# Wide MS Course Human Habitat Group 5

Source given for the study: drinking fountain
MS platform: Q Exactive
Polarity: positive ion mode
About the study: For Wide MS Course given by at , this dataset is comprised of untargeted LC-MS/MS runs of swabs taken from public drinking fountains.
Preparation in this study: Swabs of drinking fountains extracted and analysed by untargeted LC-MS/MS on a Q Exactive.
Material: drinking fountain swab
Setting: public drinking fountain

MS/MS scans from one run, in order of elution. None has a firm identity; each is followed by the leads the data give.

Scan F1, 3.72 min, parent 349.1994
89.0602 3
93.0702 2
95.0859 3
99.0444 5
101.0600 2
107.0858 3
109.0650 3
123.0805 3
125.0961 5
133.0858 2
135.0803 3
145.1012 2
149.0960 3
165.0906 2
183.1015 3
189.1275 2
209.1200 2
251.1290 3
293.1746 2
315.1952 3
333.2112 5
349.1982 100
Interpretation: Small ions: 149.0960 C10H13O+, 145.1012 C11H13+, 135.0803 C9H11O+, 133.0858 C6H13O3+, 125.0961 C8H13O+, 123.0805 C8H11O+, 109.0650 C7H9O+, 107.0858 C8H11+, 101.0600 C5H9O2+, 99.0444 C5H7O2+, 95.0859 C7H11+, 93.0702 C7H9+, 89.0602 C4H9O2+. Possible markers: 133.0858 (polyethylene glycol unit), 89.0602 (polyethylene glycol unit).

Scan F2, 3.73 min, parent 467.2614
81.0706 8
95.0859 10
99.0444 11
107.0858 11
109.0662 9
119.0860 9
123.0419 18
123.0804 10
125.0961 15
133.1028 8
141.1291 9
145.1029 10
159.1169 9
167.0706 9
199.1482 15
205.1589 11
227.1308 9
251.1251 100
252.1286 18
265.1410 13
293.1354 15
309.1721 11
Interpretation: Small ions: 167.0706 C9H11O3+, 159.1169 C12H15+, 125.0961 C8H13O+, 123.0804 C8H11O+, 119.0860 C9H11+, 107.0858 C8H11+, 99.0444 C5H7O2+, 95.0859 C7H11+, 81.0706 C6H9+.

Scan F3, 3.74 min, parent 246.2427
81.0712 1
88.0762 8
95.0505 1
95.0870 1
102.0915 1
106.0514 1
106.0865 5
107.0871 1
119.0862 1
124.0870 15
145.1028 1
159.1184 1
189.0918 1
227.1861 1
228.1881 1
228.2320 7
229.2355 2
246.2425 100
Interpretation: The ion is C14H32NO2+. Estimated probability 0.97.
Assigned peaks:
246.2425 = precursor
228.2320 = C14H30NO+ loss of H2O

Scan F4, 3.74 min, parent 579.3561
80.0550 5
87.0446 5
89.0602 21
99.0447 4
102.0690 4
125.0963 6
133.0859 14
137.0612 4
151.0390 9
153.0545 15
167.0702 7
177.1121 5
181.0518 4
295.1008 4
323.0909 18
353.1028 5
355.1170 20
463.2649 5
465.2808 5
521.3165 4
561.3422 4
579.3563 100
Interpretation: Small ions: 153.0545 C8H9O3+, 133.0859 C6H13O3+, 125.0963 C8H13O+, 99.0447 C5H7O2+, 89.0602 C4H9O2+, 87.0446 C4H7O2+. Possible markers: 133.0859 (polyethylene glycol unit), 89.0602 (polyethylene glycol unit).

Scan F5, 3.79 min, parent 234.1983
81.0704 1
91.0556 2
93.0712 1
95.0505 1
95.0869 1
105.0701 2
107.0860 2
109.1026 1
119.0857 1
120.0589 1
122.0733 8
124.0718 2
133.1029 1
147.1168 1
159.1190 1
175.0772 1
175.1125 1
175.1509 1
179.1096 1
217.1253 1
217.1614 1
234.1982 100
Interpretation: Small ions: 147.1168 C11H15+, 119.0857 C9H11+, 107.0860 C8H11+, 105.0701 C8H9+, 81.0704 C6H9+.

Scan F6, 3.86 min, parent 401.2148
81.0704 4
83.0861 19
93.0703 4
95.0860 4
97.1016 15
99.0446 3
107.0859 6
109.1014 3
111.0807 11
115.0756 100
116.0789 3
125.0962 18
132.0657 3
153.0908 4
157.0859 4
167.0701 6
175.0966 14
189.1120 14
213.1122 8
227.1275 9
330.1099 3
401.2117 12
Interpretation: Tentative composition C20H33O8+. This scan alone may not settle the call. Estimated probability 0.76.
Assigned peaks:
227.1275 = C12H19O4+
213.1122 = C11H17O4+
189.1120 = C9H17O4+
175.0966 = C8H15O4+
167.0701 = C9H11O3+
157.0859 = C8H13O3+
125.0962 = C8H13O+
115.0756 = C6H11O2+
111.0807 = C7H11O+
107.0859 = C8H11+
97.1016 = C7H13+
83.0861 = C6H11+

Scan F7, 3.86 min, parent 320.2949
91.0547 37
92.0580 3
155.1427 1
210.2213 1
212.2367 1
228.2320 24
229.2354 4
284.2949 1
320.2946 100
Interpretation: Ion C21H38NO+, likely [M]+ of C21H38NO; structure open. Class: Benzene and substituted derivatives. Estimated probability 0.93.
Assigned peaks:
320.2946 = precursor
228.2320 = C14H30NO+ loss of C7H8
91.0547 = C7H7+
Possible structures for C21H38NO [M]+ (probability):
benzyl-(12-hydroxydodecyl)-dimethylazanium, C[N+](C)(CCCCCCCCCCCCO)Cc1ccccc1 (0.30)
benzyl-(2-hydroxydodecyl)-dimethylazanium, CCCCCCCCCCC(O)C[N+](C)(C)Cc1ccccc1 (0.12)
benzyl-(11-hydroxydodecyl)-dimethylazanium, CC(O)CCCCCCCCCC[N+](C)(C)Cc1ccccc1 (0.10)
none of these (0.48)

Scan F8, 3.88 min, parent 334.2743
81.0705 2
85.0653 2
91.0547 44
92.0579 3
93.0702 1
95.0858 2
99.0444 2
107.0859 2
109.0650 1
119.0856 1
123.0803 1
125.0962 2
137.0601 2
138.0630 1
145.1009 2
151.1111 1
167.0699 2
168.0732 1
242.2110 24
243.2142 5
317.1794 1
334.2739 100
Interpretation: Ion C21H36NO2+, likely [M]+ of C21H36NO2; structure open. Estimated probability 0.85.
Assigned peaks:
334.2739 = precursor
242.2110 = C14H28NO2+ loss of C7H8
125.0962 = C8H13O+
107.0859 = C8H11+
95.0858 = C7H11+
91.0547 = C7H7+
Possible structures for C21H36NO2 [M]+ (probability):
C[N+](C)(CCCCCCCCCCCC(=O)O)Cc1ccccc1 (in silico) (0.21)
none of these (0.79)

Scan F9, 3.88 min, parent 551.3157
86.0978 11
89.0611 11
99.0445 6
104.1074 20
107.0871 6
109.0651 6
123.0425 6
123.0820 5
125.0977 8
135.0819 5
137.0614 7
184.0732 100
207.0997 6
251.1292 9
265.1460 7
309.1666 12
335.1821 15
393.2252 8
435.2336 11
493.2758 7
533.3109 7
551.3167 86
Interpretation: Small ions: 109.0651 C7H9O+, 104.1074 C5H14NO+, 99.0445 C5H7O2+. Possible markers: 104.1074 (choline).

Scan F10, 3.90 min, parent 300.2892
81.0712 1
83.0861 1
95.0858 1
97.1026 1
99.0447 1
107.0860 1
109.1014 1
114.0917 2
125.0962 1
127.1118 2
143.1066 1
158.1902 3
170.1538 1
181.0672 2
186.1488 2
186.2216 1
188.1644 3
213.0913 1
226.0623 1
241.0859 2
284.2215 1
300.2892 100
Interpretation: Ion C18H38NO2+, likely [M]+ of C18H38NO2; structure open. Estimated probability 0.82.
Assigned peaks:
300.2892 = precursor
188.1644 = C10H22NO2+
186.2216 = C12H28N+
186.1488 = C10H20NO2+
170.1538 = C10H20NO+
158.1902 = C10H24N+
143.1066 = C8H15O2+
127.1118 = C8H15O+
125.0962 = C8H13O+
114.0917 = C6H12NO+
109.1014 = C8H13+
107.0860 = C8H11+
99.0447 = C5H7O2+
95.0858 = C7H11+
83.0861 = C6H11+
Possible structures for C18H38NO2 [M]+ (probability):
CCCCCCCC[N+](C)(C)CCCCCCCC(=O)O (in silico) (0.21)
none of these (0.79)

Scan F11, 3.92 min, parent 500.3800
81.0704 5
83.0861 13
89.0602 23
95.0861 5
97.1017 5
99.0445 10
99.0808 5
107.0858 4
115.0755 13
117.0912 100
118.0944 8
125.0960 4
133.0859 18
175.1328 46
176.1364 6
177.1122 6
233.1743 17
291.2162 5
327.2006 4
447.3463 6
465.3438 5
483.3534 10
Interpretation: [M+NH4]+ of C24H50O9, probably PPG (8), CC(O)COC(C)COC(C)COC(C)COC(C)COC(C)COC(C)COC(C)CO. Class: Organooxygen compounds. Estimated probability 0.71.
Assigned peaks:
483.3534 = C24H51O9+ loss of NH3
465.3438 = C24H49O8+ loss of H2O + NH3
327.2006 = C14H31O8+
233.1743 = C12H25O4+
177.1122 = C8H17O4+
175.1328 = C9H19O3+
133.0859 = C6H13O3+
125.0960 = C8H13O+
117.0912 = C6H13O2+
115.0755 = C6H11O2+
99.0808 = C6H11O+
99.0445 = C5H7O2+
97.1017 = C7H13+
95.0861 = C7H11+
89.0602 = C4H9O2+ (piece *COC(C)CO)
83.0861 = C6H11+
81.0704 = C6H9+
Possible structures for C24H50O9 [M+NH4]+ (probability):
PPG (8), CC(O)COC(C)COC(C)COC(C)COC(C)COC(C)COC(C)COC(C)CO (0.71)
OCCCOCCCOCCCOCCCOCCCOCCCOCCCOCCCO (0.05)
CC(O)COC(C)COC(C)COC(C)COCC(C)OCC(C)OCC(C)OCC(C)O (0.04)
none of these (0.20)

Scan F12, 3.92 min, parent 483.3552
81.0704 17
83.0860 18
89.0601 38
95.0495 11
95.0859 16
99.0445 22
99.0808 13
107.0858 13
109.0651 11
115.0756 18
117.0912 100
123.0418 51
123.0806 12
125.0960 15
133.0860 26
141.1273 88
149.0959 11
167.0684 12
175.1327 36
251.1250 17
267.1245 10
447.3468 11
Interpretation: Small ions: 149.0959 C10H13O+, 141.1273 C9H17O+, 133.0860 C6H13O3+, 125.0960 C8H13O+, 123.0806 C8H11O+, 117.0912 C6H13O2+, 115.0756 C6H11O2+, 109.0651 C7H9O+, 107.0858 C8H11+, 99.0808 C6H11O+, 99.0445 C5H7O2+, 95.0859 C7H11+, 95.0495 C6H7O+, 89.0601 C4H9O2+, 83.0860 C6H11+, 81.0704 C6H9+. Possible markers: 133.0860 (polyethylene glycol unit), 89.0601 (polyethylene glycol unit).

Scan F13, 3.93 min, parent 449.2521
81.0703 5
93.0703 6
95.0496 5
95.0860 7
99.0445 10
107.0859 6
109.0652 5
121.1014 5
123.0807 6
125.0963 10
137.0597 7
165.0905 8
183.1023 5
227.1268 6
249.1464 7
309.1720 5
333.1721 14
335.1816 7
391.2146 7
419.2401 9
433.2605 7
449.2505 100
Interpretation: Small ions: 125.0963 C8H13O+, 123.0807 C8H11O+, 121.1014 C9H13+, 109.0652 C7H9O+, 107.0859 C8H11+, 99.0445 C5H7O2+, 95.0860 C7H11+, 95.0496 C6H7O+, 93.0703 C7H9+, 81.0703 C6H9+.

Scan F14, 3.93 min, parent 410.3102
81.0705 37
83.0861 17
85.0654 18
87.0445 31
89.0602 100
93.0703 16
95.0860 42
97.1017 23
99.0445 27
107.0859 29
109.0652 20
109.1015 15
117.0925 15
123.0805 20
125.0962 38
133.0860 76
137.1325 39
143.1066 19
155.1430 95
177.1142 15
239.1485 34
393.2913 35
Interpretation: Formula candidates: C20H44NO7+ 0.71. The first would be C20H40O7 as [M+NH4]+. Assuming C20H44NO7+: fragment formulas: 239.1485 C10H23O6+, 155.1430 C10H19O+, 143.1066 C8H15O2+, 137.1325 C10H17+, 133.0860 C6H13O3+, 125.0962 C8H13O+, 123.0805 C8H11O+, 109.1015 C8H13+, 109.0652 C7H9O+, 107.0859 C8H11+, 99.0445 C5H7O2+, 97.1017 C7H13+, 95.0860 C7H11+, 93.0703 C7H9+, 89.0602 C4H9O2+, 87.0445 C4H7O2+, 85.0654 C5H9O+, 83.0861 C6H11+, 81.0705 C6H9+.

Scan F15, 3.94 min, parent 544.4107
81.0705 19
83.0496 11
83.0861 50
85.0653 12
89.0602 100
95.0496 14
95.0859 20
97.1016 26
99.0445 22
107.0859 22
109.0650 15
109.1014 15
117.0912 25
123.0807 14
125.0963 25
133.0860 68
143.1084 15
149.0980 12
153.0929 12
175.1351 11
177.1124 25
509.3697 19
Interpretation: Small ions: 133.0860 C6H13O3+, 125.0963 C8H13O+, 123.0807 C8H11O+, 117.0912 C6H13O2+, 109.1014 C8H13+, 109.0650 C7H9O+, 107.0859 C8H11+, 99.0445 C5H7O2+, 97.1016 C7H13+, 95.0859 C7H11+, 95.0496 C6H7O+, 89.0602 C4H9O2+, 85.0653 C5H9O+, 83.0861 C6H11+, 83.0496 C5H7O+, 81.0705 C6H9+. Possible markers: 133.0860 (polyethylene glycol unit), 89.0602 (polyethylene glycol unit).

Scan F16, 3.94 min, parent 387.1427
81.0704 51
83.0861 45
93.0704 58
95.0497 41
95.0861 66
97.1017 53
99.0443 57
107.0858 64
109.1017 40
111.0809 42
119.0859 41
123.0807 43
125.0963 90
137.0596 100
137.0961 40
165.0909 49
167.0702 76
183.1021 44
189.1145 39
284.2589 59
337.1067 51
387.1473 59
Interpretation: Formula candidates: C21H23O7+ 0.57. The first would be C21H22O7 as [M+H]+. Assuming C21H23O7+: fragment formulas: 337.1067 C20H17O5+, 183.1021 C10H15O3+, 167.0702 C9H11O3+, 165.0909 C10H13O2+, 137.0961 C9H13O+, 137.0596 C8H9O2+, 125.0963 C8H13O+, 123.0807 C8H11O+, 119.0859 C9H11+, 111.0809 C7H11O+, 109.1017 C8H13+, 107.0858 C8H11+, 99.0443 C5H7O2+, 97.1017 C7H13+, 95.0861 C7H11+, 95.0497 C6H7O+, 93.0704 C7H9+, 83.0861 C6H11+, 81.0704 C6H9+.

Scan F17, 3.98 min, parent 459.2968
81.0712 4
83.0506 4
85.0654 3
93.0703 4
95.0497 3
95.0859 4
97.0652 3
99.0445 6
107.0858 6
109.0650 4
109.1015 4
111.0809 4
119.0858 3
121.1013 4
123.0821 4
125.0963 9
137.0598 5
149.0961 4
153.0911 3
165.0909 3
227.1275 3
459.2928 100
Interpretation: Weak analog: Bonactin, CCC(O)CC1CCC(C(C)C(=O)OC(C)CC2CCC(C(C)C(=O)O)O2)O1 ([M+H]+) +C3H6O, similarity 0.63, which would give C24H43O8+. Formula candidates: C24H43O8+ 0.09. Small ions: 149.0961 C10H13O+, 125.0963 C8H13O+, 121.1013 C9H13+, 119.0858 C9H11+, 111.0809 C7H11O+, 109.1015 C8H13+, 109.0650 C7H9O+, 107.0858 C8H11+, 99.0445 C5H7O2+, 97.0652 C6H9O+, 95.0859 C7H11+, 95.0497 C6H7O+, 93.0703 C7H9+, 85.0654 C5H9O+.

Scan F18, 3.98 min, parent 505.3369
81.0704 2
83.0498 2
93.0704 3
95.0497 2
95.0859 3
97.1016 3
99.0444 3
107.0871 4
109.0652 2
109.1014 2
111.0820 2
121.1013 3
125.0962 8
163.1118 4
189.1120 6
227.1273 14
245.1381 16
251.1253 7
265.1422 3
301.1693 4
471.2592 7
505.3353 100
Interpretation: Tentatively PPG (8), CC(O)COC(C)COC(C)COC(C)COC(C)COC(C)COC(C)COC(C)CO or a related isomer (C24H50O9, [M+Na]+). This ion alone may not settle the call. Estimated probability 0.50.
Assigned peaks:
505.3353 = precursor
245.1381 = C12H21O5+
227.1273 = C12H19O4+
189.1120 = C9H17O4+
163.1118 = C11H15O+
125.0962 = C8H13O+
121.1013 = C9H13+
109.1014 = C8H13+
109.0652 = C7H9O+
99.0444 = C5H7O2+
97.1016 = C7H13+
95.0859 = C7H11+
95.0497 = C6H7O+
93.0704 = C7H9+
83.0498 = C5H7O+
81.0704 = C6H9+

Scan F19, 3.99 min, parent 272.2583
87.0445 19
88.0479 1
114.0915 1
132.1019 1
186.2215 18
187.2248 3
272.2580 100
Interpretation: [M]+ of C16H34NO2; probably 3-carboxypropyl-decyl-dimethylazanium, CCCCCCCCCC[N+](C)(C)CCCC(=O)O or a near isomer. Estimated probability 0.76.
Assigned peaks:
272.2580 = precursor
186.2215 = C12H28N+ loss of C4H6O2
132.1019 = C6H14NO2+
114.0915 = C6H12NO+
87.0445 = C4H7O2+
Possible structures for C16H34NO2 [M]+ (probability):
3-carboxypropyl-decyl-dimethylazanium, CCCCCCCCCC[N+](C)(C)CCCC(=O)O (0.76)
none of these (0.24)

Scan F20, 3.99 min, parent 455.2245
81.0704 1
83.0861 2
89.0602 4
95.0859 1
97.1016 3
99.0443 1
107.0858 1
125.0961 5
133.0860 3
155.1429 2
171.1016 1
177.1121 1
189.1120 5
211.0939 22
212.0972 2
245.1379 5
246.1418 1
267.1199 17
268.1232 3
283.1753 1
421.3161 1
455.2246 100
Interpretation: Tentative composition C21H36NaO9+.
Assigned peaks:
455.2246 = precursor
283.1753 = C12H27O7+
267.1199 = C12H20NaO5+
245.1379 = C12H21O5+
211.0939 = C9H16NaO4+
189.1120 = C9H17O4+
177.1121 = C8H17O4+
171.1016 = C9H15O3+
155.1429 = C10H19O+
133.0860 = C6H13O3+
125.0961 = C8H13O+
107.0858 = C8H11+
97.1016 = C7H13+
95.0859 = C7H11+
89.0602 = C4H9O2+
83.0861 = C6H11+
81.0704 = C6H9+

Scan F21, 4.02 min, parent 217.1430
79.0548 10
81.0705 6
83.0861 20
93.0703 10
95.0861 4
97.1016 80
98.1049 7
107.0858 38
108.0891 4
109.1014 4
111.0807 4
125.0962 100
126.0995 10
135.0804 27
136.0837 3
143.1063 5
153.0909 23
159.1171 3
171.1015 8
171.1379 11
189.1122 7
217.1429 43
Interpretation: Tentatively azelaic acid monoethyl ester, CCOC(=O)CCCCCCCC(=O)O (C11H20O4, [M+H]+). Estimated probability 0.55.
Assigned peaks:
217.1429 = precursor
189.1122 = C9H17O4+ loss of C2H4
171.1379 = C10H19O2+ loss of CH2O2
171.1015 = C9H15O3+ loss of C2H6O
153.0909 = C9H13O2+ loss of C2H8O2
143.1063 = C8H15O2+ loss of C3H6O2
135.0804 = C9H11O+ loss of C2H10O3
125.0962 = C8H13O+ loss of C3H8O3
107.0858 = C8H11+
97.1016 = C7H13+
93.0703 = C7H9+
83.0861 = C6H11+
81.0705 = C6H9+
79.0548 = C6H7+
Possible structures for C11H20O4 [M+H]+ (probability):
azelaic acid monoethyl ester, CCOC(=O)CCCCCCCC(=O)O (0.55)
Undecanedioic acid, O=C(O)CCCCCCCCCC(=O)O (0.03)
none of these (0.42)

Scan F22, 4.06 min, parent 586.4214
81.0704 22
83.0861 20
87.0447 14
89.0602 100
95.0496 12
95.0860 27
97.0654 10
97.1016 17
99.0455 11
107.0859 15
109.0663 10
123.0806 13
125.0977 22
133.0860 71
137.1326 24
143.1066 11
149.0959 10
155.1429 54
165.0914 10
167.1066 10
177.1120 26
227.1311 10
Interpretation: Small ions: 165.0914 C10H13O2+, 155.1429 C10H19O+, 149.0959 C10H13O+, 143.1066 C8H15O2+, 137.1326 C10H17+, 133.0860 C6H13O3+, 123.0806 C8H11O+, 107.0859 C8H11+, 97.1016 C7H13+, 97.0654 C6H9O+, 95.0860 C7H11+, 95.0496 C6H7O+, 89.0602 C4H9O2+, 87.0447 C4H7O2+, 83.0861 C6H11+, 81.0704 C6H9+. Possible markers: 133.0860 (polyethylene glycol unit), 89.0602 (polyethylene glycol unit).
